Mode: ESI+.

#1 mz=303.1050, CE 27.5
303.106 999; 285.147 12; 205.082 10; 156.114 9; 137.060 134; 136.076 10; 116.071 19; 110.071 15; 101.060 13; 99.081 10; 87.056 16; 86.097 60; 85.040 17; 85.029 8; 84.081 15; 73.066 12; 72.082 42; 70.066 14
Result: Low-mass fragments fit 156.114 C7H14N3O+, 137.060 C8H9O2+, 136.076 C8H10NO+, 116.071 C5H10NO2+, 110.071 C5H8N3+, 101.060 C5H9O2+, 99.081 C6H11O+, 86.097 C5H12N+, 85.040 C3H5N2O+, 84.081 C5H10N+. Possible markers: 86.097 (leucine or isoleucine immonium).

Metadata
Organism listed for the study: Astragalus membranaceus
Instrument: Q Exactive
Study: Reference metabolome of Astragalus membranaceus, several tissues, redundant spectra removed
